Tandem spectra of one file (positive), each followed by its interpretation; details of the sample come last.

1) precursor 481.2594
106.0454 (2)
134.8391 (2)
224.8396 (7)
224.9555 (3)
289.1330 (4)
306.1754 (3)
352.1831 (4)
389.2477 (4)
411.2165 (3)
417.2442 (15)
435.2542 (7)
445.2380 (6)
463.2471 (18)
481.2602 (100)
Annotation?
Precursor loses 2 H2O to 445.2380, CH2O2 to 435.2542, CH2O2 + H2O to 417.2442. Retention 139 s.

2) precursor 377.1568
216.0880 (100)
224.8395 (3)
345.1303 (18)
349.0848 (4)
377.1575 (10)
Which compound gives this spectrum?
[M+H]+ of C16H20N6O5, probably COC(=O)NC(CCc1c(C)nc2n(C)c3nc[nH]c3c(=O)n12)C(=O)OC. Retention 141 s.
Peaks:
216.0880 C10H10N5O+ (*Cc1c(C)nc2n(C)c3nc[nH]c3c(=O)n12)
345.1303 C15H17N6O4+ loss of CH4O
377.1575 C16H21N6O5+ (precursor)
Structure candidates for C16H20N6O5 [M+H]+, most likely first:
COC(=O)NC(CCc1c(C)nc2n(C)c3nc[nH]c3c(=O)n12)C(=O)OC: 74%
not listed: 26%

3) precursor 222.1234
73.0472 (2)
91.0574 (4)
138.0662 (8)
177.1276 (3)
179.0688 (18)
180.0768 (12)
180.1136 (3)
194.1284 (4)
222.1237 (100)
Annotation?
Ion formula probably C11H16N3O2+. Another ion of the same compound would help confirm this. Retention 142 s.
Peaks:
138.0662 C6H8N3O+ loss of C5H8O
179.0688 C8H9N3O2+•
180.0768 C8H10N3O2+ loss of C3H6
180.1136 C9H14N3O+ loss of C2H2O
194.1284 C10H16N3O+ loss of CO
222.1237 C11H16N3O2+ (precursor)

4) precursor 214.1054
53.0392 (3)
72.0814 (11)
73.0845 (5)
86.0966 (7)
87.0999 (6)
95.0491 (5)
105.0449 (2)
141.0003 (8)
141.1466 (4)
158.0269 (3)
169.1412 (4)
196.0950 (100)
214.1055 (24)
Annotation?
Precursor loses H2O to 196.0950. By mass alone: 86.0966 C5H12N+. Ranked ion formulas (unconfirmed): C8H17NNaO4+ (43% of fragment height). Retention 144 s.

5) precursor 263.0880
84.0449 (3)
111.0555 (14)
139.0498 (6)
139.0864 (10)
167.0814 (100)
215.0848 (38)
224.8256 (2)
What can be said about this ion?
[M+H]+ of C10H18N2O2S2; a weak lead is 3,6-bis(2-methylsulfanylethyl)piperazine-2,5-dione, CSCCC1NC(=O)C(CCSC)NC1=O or something close to it. Class: Carboxylic acids and derivatives. Retention 144 s.
Peaks:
111.0555 C5H7N2O+
139.0498 C6H7N2O2+
139.0864 C7H11N2O+
167.0814 C8H11N2O2+ loss of C2H8S2
215.0848 C9H15N2O2S+ loss of CH4S
Structure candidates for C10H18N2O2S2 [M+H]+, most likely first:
3,6-bis(2-methylsulfanylethyl)piperazine-2,5-dione, CSCCC1NC(=O)C(CCSC)NC1=O: 68%
not listed: 32%

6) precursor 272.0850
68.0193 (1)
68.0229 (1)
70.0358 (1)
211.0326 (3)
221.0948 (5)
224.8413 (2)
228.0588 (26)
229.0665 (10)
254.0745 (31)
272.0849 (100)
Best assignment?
Likely formula C14H13N3OS ([M+H]+, ion C14H14N3OS+). Retention 145 s.
Peaks:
211.0326 C12H7N2S+ loss of C2H7NO
221.0948 C14H11N3+•
228.0588 C12H10N3S+ loss of C2H4O
229.0665 C12H11N3S+•
254.0745 C14H12N3S+ loss of H2O
272.0849 C14H14N3OS+ (precursor)

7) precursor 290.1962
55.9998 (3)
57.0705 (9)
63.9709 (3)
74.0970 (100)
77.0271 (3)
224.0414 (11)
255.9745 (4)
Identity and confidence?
Ion formula probably C14H28NO5+. Retention 148 s.
Peaks:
57.0705 C4H9+
74.0970 C4H12N+

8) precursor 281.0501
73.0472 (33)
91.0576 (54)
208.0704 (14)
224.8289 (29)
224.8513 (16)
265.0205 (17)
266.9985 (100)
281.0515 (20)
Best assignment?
Reads as siloxane background ion. Retention 150 s.

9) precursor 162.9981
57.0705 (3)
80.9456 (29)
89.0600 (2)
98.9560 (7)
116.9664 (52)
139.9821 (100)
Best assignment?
Reads as inorganic or metal-containing ion. Retention 151 s.

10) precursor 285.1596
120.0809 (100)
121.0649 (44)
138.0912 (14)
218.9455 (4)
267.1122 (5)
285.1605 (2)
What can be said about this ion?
[M+H]+ of C17H20N2O2; best candidate, uncertain: 2-amino-N-[2-(4-hydroxyphenyl)ethyl]-3-phenylpropanamide, NC(Cc1ccccc1)C(=O)NCCc1ccc(O)cc1. Class: Carboxylic acids and derivatives. Retention 151 s.
Peaks:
120.0809 C8H10N+
121.0649 C8H9O+
138.0912 C8H12NO+
285.1605 C17H21N2O2+ (precursor)
Structure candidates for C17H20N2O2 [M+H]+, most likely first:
2-amino-N-[2-(4-hydroxyphenyl)ethyl]-3-phenylpropanamide, NC(Cc1ccccc1)C(=O)NCCc1ccc(O)cc1: 63%
not listed: 37%

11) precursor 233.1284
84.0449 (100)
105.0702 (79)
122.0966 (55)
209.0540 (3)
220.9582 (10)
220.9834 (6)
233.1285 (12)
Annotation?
[M+H]+ of C13H16N2O2, probably 5-oxo-N-(2-phenylethyl)pyrrolidine-2-carboxamide, O=C1CCC(C(=O)NCCc2ccccc2)N1. Class: Carboxylic acids and derivatives. Retention 154 s.
Peaks:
84.0449 C4H6NO+ (*C1CCC(=O)N1)
105.0702 C8H9+ (*CCc1ccccc1)
122.0966 C8H12N+ (*NCCc1ccccc1)
233.1285 C13H17N2O2+ (precursor)
Structure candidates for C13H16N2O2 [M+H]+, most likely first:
5-oxo-N-(2-phenylethyl)pyrrolidine-2-carboxamide, O=C1CCC(C(=O)NCCc2ccccc2)N1: 75%
not listed: 25%

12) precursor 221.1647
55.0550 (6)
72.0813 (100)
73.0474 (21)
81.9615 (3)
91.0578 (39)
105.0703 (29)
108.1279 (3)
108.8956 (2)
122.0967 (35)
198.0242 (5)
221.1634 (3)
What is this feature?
[M+H]+ of C13H20N2O, probably 2-amino-3-methyl-N-(2-phenylethyl)butanamide, CC(C)C(N)C(=O)NCCc1ccccc1. Class: Carboxylic acids and derivatives. Retention 154 s.
Peaks:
55.0550 C4H7+
72.0813 C4H10N+ valine immonium
105.0703 C8H9+ (*CCc1ccccc1)
122.0967 C8H12N+ (*NCCc1ccccc1)
221.1634 C13H21N2O+ (precursor)
Structure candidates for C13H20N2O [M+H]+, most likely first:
2-amino-3-methyl-N-(2-phenylethyl)butanamide, CC(C)C(N)C(=O)NCCc1ccccc1: 72%
not listed: 28%

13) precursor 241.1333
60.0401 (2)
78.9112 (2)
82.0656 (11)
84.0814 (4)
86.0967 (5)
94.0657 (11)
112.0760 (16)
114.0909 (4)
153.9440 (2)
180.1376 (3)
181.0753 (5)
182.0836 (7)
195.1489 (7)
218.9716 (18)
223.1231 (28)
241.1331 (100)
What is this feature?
Likely formula C15H16N2O ([M+H]+, ion C15H17N2O+). Retention 154 s.
Peaks:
82.0656 C5H8N+
84.0814 C5H10N+
86.0967 C5H12N+
94.0657 C6H8N+
112.0760 C6H10NO+
114.0909 C6H12NO+
181.0753 C12H9N2+ loss of C3H8O
182.0836 C12H10N2+•
223.1231 C15H15N2+ loss of H2O
241.1331 C15H17N2O+ (precursor)
Structure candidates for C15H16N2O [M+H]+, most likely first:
4-(9H-pyrido[3,4-b]indol-1-yl)butan-1-ol, OCCCCc1nccc2c1[nH]c1ccccc12: 22%
CC(O)CCc1nccc2c1[nH]c1ccccc12 (in silico): 3%
2-methyl-3-(9H-pyrido[3,4-b]indol-1-yl)propan-1-ol, CC(CO)Cc1nccc2c1[nH]c1ccccc12: 3%
not listed: 72%

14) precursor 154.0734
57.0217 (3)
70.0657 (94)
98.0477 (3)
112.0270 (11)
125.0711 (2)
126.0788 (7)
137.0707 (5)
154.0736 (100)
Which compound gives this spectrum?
Precursor loses C3H6 to 112.0270. By mass alone: 137.0707 C7H9N2O+. Retention 156 s.

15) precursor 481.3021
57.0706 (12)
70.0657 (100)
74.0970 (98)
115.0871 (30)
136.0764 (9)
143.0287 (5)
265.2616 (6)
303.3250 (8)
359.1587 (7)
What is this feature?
By mass alone: 115.0871 C5H11N2O+, 74.0970 C4H12N+, 70.0657 C4H8N+. Retention 161 s.

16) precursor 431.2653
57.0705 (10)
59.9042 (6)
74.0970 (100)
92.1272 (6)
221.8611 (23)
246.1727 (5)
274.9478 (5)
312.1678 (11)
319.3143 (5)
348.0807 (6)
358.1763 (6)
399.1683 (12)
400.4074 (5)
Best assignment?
By mass alone: 74.0970 C4H12N+, 57.0705 C4H9+. Ranked ion formulas (unconfirmed): C23H35N4O4+ (41% of fragment height). Retention 161 s.

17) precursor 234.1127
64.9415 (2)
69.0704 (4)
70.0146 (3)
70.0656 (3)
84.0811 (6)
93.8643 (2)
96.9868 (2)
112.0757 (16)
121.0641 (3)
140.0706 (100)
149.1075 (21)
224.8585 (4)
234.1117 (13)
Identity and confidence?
Likely formula C13H15NO3 ([M+H]+, ion C13H16NO3+). Retention 161 s.
Peaks:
84.0811 C5H10N+
112.0757 C6H10NO+
140.0706 C7H10NO2+ loss of C6H6O
234.1117 C13H16NO3+ (precursor)
Structure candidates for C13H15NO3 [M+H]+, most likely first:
1-(2-phenoxyethyl)piperidine-2,6-dione, O=C1CCCC(=O)N1CCOc1ccccc1: 17%
not listed: 83%

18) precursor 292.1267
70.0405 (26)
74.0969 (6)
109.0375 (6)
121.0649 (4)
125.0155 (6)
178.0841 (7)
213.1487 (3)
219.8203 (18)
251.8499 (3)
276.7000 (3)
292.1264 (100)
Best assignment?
Likely formula C12H19N3O4 ([M+Na]+, ion C12H19N3NaO4+). A better scan would help confirm this. Retention 164 s.
Peaks:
74.0969 C4H12N+
109.0375 C3H6N2NaO+
121.0649 C8H9O+
178.0841 C8H13NNaO2+
292.1264 C12H19N3NaO4+ (precursor)

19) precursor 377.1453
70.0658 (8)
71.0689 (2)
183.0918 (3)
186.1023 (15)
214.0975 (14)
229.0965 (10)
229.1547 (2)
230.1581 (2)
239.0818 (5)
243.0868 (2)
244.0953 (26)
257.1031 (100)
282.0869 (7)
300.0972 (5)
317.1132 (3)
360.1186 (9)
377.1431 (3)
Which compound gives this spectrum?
[M+H]+ of C17H20N4O6, probably Riboflavin, Cc1cc2nc3c(=O)[nH]c(=O)nc-3n(CC(O)C(O)C(O)CO)c2cc1C. Class: Pteridines and derivatives. Retention 164 s.
Peaks:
70.0658 C4H8N+
186.1023 C11H12N3+
214.0975 C12H12N3O+
229.0965 C13H13N2O2+
239.0818 C14H11N2O2+
282.0869 C15H12N3O3+ loss of C2H9NO3
300.0972 C15H14N3O4+ loss of C2H7NO2
360.1186 C17H18N3O6+ loss of NH3
377.1431 C17H21N4O6+ (precursor)
Structure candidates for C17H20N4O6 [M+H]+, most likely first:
Riboflavin, Cc1cc2nc3c(=O)[nH]c(=O)nc-3n(CC(O)C(O)C(O)CO)c2cc1C: 81%
not listed: 19%

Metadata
Source: Escherichia coli
Instrument: Q Exactive HF
Study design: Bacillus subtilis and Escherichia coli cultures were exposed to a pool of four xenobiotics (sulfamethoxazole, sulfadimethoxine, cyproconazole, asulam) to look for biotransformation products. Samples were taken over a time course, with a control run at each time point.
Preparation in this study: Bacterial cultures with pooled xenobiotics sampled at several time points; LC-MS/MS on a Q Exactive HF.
Time: time point 3
Method: Q Exactive HF
Data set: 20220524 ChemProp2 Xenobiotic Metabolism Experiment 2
